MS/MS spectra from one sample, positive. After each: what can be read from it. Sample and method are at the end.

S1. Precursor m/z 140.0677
140.0669 <999> C5H11NNaO2+ (precursor) | 96.0779 <180> C4H11NNa+ | 98.9185 <145> | 98.9721 <24> | 80.9462 <11> | 79.9958 <10> | 53.0041 <8>
Interpretation: Likely formula C5H11NO2 ([M+Na]+, ion C5H11NNaO2+). Another ion of the same compound would help confirm this. Retention time: 21 s.

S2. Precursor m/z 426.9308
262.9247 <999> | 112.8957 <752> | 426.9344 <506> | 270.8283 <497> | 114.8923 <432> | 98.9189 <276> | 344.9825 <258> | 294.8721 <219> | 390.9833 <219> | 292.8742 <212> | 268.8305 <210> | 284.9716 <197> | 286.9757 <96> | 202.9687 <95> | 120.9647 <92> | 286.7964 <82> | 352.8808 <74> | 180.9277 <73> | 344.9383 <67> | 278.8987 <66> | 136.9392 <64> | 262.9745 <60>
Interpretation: Likely inorganic or metal-containing ion. Retention time: 22 s.

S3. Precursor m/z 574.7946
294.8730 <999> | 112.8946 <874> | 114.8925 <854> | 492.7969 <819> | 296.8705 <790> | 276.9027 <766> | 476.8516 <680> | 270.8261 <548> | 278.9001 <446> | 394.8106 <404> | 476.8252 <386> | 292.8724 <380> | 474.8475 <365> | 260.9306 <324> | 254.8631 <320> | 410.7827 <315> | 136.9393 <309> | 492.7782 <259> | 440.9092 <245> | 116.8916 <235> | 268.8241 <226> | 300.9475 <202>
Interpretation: Likely inorganic or metal-containing ion. Retention time: 23 s.

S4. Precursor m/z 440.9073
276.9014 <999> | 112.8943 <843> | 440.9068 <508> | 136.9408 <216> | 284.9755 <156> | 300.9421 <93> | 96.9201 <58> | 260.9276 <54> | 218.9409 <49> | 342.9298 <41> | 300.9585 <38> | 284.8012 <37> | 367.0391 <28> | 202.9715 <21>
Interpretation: Likely inorganic or metal-containing ion. Retention time: 24 s.

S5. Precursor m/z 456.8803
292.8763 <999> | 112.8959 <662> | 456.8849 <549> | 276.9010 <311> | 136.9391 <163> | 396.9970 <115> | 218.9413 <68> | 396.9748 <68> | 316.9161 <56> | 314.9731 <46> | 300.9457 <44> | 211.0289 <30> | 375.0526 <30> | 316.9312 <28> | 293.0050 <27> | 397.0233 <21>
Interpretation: Likely inorganic or metal-containing ion. Retention time: 25 s.

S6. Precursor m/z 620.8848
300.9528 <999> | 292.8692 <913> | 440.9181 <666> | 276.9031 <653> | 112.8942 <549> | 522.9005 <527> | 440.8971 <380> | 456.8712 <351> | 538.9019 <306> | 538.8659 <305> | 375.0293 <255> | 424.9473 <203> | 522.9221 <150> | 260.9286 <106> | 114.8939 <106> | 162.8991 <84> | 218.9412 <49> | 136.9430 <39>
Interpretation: Likely inorganic or metal-containing ion. Retention time: 26 s.

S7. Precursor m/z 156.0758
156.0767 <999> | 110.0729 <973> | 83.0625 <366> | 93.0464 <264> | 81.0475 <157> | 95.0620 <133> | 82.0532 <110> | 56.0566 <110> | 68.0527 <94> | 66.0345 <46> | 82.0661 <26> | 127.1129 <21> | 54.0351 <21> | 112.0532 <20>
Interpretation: Composition C6H10N3O2+; not identified further. May be an in-source fragment. Retention time: 29 s.

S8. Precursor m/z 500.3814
500.3793 <999> C24H54NO9+ (precursor) | 483.3501 <528> C24H51O9+ | 447.3420 <137> | 233.1763 <95> C12H25O4+ | 117.0916 <83> C6H13O2+ | 175.1353 <78> C12H17N+• | 465.3445 <70> C24H49O8+ | 59.0551 <69> | 349.2540 <64> | 465.3194 <44> | 429.3520 <39> | 429.3304 <34> | 465.3730 <33> | 429.3110 <28> | 419.3464 <28> | 114.0688 <27> | 291.2119 <26> | 291.2357 <26> | 309.2259 <24> C15H33O6+ | 115.0787 <22> | 403.3155 <21> | 291.2249 <17>
Interpretation: [M+NH4]+ of C24H50O9; a weak lead is PPG (8), CC(O)COC(C)COC(C)COC(C)COC(C)COC(C)COC(C)COC(C)CO or something close to it. Likely class: Organooxygen compounds. Retention time: 32 s.
Structure candidates for C24H50O9 [M+NH4]+, most likely first: PPG (8), CC(O)COC(C)COC(C)COC(C)COC(C)COC(C)COC(C)COC(C)CO (28%); other (72%)

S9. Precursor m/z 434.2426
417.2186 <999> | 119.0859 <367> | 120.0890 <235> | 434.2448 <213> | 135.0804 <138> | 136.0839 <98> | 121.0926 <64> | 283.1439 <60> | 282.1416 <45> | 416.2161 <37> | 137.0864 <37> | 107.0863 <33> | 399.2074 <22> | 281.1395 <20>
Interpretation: Precursor loses NH3 to 417.2186. Formula candidates: C26H32N3O3+ (79% of fragment height). Top candidate: [M+H]+ of C26H31N3O3. Under C26H32N3O3+: fragments: 417.2186 C26H29N2O3+, 283.1439 C17H19N2O2+, 135.0804 C9H11O+, 119.0859 C9H11+. Retention time: 41 s.

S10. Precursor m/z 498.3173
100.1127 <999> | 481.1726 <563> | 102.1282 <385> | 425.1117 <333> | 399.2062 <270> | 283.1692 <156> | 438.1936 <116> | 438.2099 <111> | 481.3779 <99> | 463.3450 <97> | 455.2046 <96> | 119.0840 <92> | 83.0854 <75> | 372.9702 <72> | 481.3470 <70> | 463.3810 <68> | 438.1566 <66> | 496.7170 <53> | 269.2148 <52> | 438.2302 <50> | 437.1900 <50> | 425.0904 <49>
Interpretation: Low-mass fragments fit 102.1282 C6H16N+, 100.1127 C6H14N+, 83.0854 C6H11+. Retention time: 58 s.

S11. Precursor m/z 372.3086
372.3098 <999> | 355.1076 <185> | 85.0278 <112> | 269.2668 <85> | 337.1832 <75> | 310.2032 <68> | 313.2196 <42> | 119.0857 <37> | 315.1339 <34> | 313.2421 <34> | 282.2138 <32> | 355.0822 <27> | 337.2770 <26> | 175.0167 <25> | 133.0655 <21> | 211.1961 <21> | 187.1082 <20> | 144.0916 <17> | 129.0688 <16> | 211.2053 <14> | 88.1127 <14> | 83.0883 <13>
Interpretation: Composition C21H42NO4+; not identified further. A better scan would help confirm this. Retention time: 60 s.

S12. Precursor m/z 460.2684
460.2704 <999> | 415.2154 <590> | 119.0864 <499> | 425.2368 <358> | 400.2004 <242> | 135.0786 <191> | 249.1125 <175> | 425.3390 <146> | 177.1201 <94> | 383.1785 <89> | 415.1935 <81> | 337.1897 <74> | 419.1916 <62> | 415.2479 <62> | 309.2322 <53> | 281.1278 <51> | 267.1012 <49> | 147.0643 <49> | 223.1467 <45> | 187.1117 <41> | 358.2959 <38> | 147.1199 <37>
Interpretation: Precursor loses CH3NO to 415.2479. Low-mass fragments fit 119.0864 C9H11+. Retention time: 64 s.

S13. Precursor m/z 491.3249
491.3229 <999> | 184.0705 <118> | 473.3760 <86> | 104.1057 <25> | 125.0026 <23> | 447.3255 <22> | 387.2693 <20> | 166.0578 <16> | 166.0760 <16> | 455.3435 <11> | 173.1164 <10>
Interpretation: Best ion formula, uncertain: C24H48N2O6P+. Retention time: 71 s.

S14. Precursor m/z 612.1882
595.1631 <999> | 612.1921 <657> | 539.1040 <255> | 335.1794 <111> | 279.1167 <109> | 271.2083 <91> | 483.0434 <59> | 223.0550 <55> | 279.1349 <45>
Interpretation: Precursor loses NH3 to 595.1631. Formula candidates: C28H33ClF2N3O8+ (100% of fragment height). Retention time: 72 s.

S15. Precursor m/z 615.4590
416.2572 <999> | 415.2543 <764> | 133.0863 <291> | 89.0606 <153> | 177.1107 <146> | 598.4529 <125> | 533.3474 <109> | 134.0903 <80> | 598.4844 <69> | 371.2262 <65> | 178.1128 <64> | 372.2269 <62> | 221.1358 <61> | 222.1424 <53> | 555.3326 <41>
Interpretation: Composition C36H64NaO6+; not identified further. Another ion of the same compound would help confirm this. Retention time: 118 s.

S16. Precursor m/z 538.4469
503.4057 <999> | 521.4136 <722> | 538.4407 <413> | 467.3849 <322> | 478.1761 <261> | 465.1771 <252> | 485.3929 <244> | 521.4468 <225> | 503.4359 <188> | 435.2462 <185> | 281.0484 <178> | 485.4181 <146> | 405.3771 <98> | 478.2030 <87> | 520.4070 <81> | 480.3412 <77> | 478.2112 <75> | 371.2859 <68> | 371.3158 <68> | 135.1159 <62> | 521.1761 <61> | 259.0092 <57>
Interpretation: Best ion formula, uncertain: C32H60NO5+. Retention time: 119 s.

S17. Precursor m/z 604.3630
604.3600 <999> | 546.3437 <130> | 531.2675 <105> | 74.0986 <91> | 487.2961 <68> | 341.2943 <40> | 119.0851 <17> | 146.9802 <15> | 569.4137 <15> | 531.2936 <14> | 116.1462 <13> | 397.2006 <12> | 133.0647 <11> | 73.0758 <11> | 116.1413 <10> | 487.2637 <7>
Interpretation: Low-mass fragments fit 119.0851 C9H11+, 73.0758 C3H9N2+. Retention time: 130 s.

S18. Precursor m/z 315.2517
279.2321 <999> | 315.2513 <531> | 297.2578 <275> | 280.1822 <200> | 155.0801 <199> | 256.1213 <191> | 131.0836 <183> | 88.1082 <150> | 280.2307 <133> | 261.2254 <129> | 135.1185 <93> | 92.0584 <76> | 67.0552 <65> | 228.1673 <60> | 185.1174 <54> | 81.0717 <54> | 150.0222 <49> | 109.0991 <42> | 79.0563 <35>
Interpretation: Best ion formula, uncertain: C18H35O4+. Another ion of the same compound would help confirm this. Retention time: 152 s.

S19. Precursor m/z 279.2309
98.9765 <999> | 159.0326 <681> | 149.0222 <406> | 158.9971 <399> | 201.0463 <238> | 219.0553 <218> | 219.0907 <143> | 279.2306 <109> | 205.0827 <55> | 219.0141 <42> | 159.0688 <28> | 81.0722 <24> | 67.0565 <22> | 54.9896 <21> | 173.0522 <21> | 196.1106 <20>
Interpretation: Best ion formula, uncertain: C18H31O2+. This spectrum alone may not be enough to confirm it. Much of the strong signal is not assigned to this ion. Retention time: 157 s.

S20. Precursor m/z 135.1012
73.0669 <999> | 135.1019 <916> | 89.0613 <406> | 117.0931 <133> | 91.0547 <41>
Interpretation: Best ion formula, uncertain: C6H15O3+. This spectrum alone may not be enough to confirm it. Much of the strong signal is not assigned to this ion. Retention time: 180 s.

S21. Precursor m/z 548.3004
531.2740 <999> C33H39O6+ | 119.0858 <368> C9H11+ | 397.1992 <105> C24H29O5+ | 263.1274 <104> C15H19O4+ | 133.0645 <86> C9H9O+ | 548.3019 <77> C33H42NO6+ (precursor) | 411.1815 <58> C24H27O6+ | 307.1151 <31> | 381.2166 <26>
Interpretation: Likely formula C33H38O6 ([M+NH4]+, ion C33H42NO6+). Retention time: 181 s.

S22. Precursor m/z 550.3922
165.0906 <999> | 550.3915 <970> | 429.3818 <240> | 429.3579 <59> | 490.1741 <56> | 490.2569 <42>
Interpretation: Formula candidates: C32H56NO4S+ (81% of fragment height). Retention time: 270 s.

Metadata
Study organism: Homo sapiens
Study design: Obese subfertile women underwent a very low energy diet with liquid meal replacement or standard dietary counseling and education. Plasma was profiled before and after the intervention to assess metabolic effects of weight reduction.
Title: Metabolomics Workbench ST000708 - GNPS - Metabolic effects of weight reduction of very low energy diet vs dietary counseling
